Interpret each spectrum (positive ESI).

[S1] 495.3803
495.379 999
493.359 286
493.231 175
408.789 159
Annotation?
Tentative composition C31H52NaO3+. This ion alone may not settle the call. Retention 11.3 min.

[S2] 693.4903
693.493 999 precursor
549.377 343 C30H54NaO7+
327.254 189 C19H35O4+
550.374 96
127.111 64 C8H15O+
328.260 44
147.046 33
405.260 30 C22H38NaO5+
527.389 24 C28H56NaO7+
551.386 22
383.280 20 C22H39O5+
691.464 14
575.438 12
406.269 11
407.276 10
What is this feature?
[M+Na]+ of C38H70O9; best candidate, uncertain: CCCCCCCC(=O)OCC(COCC(COC(=O)CCCCCCC)OC(=O)CCCCCCC)OC(=O)CCCCCCC. Retention 11.3 min.
Ranked candidates for C38H70O9 [M+Na]+: 0.60 CCCCCCCC(=O)OCC(COCC(COC(=O)CCCCCCC)OC(=O)CCCCCCC)OC(=O)CCCCCCC; 0.06 CCCCCCCC(=O)OCC(O)CC(CCCCCC)C(=O)OC(COC(=O)CCCCCCC)COC(=O)CCCCCCC; 0.34 none of these

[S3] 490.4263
207.101 999 C12H15O3+
165.091 274 C10H13O2+
208.105 264
149.098 51
147.079 50
135.082 47
175.113 40
474.403 34
111.118 33
473.399 33
What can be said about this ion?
[M+NH4]+ of C31H52O3; a weak lead is alpha-TOCHOPHERYL ACETATE, CC(=O)Oc1c(C)c(C)c2c(c1C)CCC(C)(CCCC(C)CCCC(C)CCCC(C)C)O2 or something close to it. This ion alone may not settle the call. Retention 11.5 min.

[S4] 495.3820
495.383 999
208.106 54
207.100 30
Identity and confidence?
[M+Na]+ of C31H52O3; probably alpha-TOCHOPHERYL ACETATE, CC(=O)Oc1c(C)c(C)c2c(c1C)CCC(C)(CCCC(C)CCCC(C)CCCC(C)C)O2 or a near isomer. This ion alone may not settle the call. Retention 11.5 min.

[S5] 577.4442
577.445 999 precursor
383.316 431 C23H43O4+
405.299 204
155.143 142 C10H19O+
384.319 107
406.302 46
156.148 27
95.085 20 C7H11+
385.323 17
137.131 14
Which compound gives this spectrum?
Tentative composition C33H62NaO6+. Retention 11.7 min.

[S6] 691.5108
691.513 999 precursor
547.397 187 C31H56NaO6+
337.235 166
519.363 114 C29H52NaO6+
548.404 88
355.284 78 C21H39O4+
365.266 56 C20H38NaO4+
338.241 44
520.366 44
155.143 40 C10H19O+
353.263 38
689.515 31
136.051 30
127.110 30
375.252 28 C23H35O4+
Annotation?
C39H72NaO8+; most likely C39H72O8 as [M+Na]+. No structure assigned. Retention 11.7 min.
Ranked candidates for C39H72O8 [M+Na]+: 0.11 CCCCCCCCCC(=O)OCCCCCCCC(=O)OCC(COC(=O)CCCCCCC)OC(=O)CCCCCCCCC (in silico); 0.89 none of these

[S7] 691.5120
691.513 999 precursor
547.399 147
337.236 124
519.367 121 C29H52NaO6+
355.287 49
548.405 39
309.207 34
365.268 34 C22H37O4+
520.370 32
353.267 30
327.254 28 C19H35O4+
338.240 27
577.444 25
155.140 24
375.254 22
127.113 19
366.270 15
381.298 15
383.317 14
356.292 11
377.269 9 C23H37O4+
339.243 9
325.247 9
134.998 8
689.531 8
403.294 8
354.273 7
349.235 7 C19H34NaO4+
382.313 7
355.244 7 C18H36NaO5+
337.174 7
153.129 7
497.387 7
578.450 6
What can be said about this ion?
C39H72NaO8+; most likely C39H72O8 as [M+Na]+. No structure assigned. Retention 11.7 min.
Ranked candidates for C39H72O8 [M+Na]+: 0.11 CCCCCCCCCC(=O)OCCCCCCCC(=O)OCC(COC(=O)CCCCCCC)OC(=O)CCCCCCCCC (in silico); 0.89 none of these

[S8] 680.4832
551.329 999 C34H48O4P+
607.392 976 C38H56O4P+
495.267 793 C30H40O4P+
663.454 751 C42H64O4P+
552.334 403
608.396 390
496.271 299
664.460 295
439.205 136
609.397 88
665.465 78
553.335 75
440.208 53
497.276 50
Which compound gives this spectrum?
[M+NH4]+ of C42H63O4P, probably Tris(2,4-di-tert-butylphenyl)phosphate, CC(C)(C)c1ccc(OP(=O)(Oc2ccc(C(C)(C)C)cc2C(C)(C)C)Oc2ccc(C(C)(C)C)cc2C(C)(C)C)c(C(C)(C)C)c1. Retention 11.8 min.
Ranked candidates for C42H63O4P [M+NH4]+: 0.80 Tris(2,4-di-tert-butylphenyl)phosphate, CC(C)(C)c1ccc(OP(=O)(Oc2ccc(C(C)(C)C)cc2C(C)(C)C)Oc2ccc(C(C)(C)C)cc2C(C)(C)C)c(C(C)(C)C)c1; 0.20 none of these

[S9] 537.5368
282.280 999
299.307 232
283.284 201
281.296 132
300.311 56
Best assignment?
Composition C34H69N2O2+; not identified further. This scan alone may not settle the call. Retention 12.0 min.

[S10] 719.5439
719.544 999 precursor
547.397 100 C31H56NaO6+
365.267 80
337.235 51 C18H34NaO4+
575.431 50
717.562 27
What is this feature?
C41H76NaO8+; most likely C41H76O8 as [M+Na]+. No structure assigned. Retention 12.3 min.

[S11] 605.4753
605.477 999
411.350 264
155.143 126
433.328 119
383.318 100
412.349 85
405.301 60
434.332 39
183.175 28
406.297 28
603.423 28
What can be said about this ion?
Composition C35H66NaO6+; not identified further. This scan alone may not settle the call. Retention 12.3 min.

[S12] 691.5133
691.512 999 precursor
337.236 240 C20H33O4+
355.286 192
377.268 100 C23H37O4+
309.207 80 C18H29O4+
383.317 79
356.287 69
405.298 65
519.368 58
155.143 51 C10H19O+
378.268 51
547.394 45 C31H56NaO6+
338.244 44 C20H34O4+•
497.380 43 C27H54NaO6+
525.409 39
520.363 37
365.268 30 C22H37O4+
127.112 30 C8H15O+
137.134 28
What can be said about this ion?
C39H72NaO8+; most likely C39H72O8 as [M+Na]+. No structure assigned. This scan alone may not settle the call. Retention 12.4 min.

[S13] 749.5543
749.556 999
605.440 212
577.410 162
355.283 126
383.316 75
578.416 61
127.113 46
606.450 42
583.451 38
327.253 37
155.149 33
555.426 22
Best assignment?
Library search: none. Formula candidates: C44H77O9+ (score 0.16, explains 79%). Retention 12.5 min.

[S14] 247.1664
124.087 999 C6H10N3+
148.086 235 C8H10N3+
107.061 119
165.112 107 C8H13N4+
135.969 55
125.090 54
Which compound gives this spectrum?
Tentative composition C12H19N6+. Retention 13.1 min.

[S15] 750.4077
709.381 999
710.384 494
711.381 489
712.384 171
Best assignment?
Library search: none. Formula candidates: C39H60NO13+ (score 0.19, explains 74%). Retention 13.1 min.

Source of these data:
Source given for the study: food metagenome
MS platform: maXis
Run details: method: C18 reverse phase, positive ESI, maXis Impact HD; material: food; extract: ethanol-water
Study: GFOP - Food - Plate1-26;28
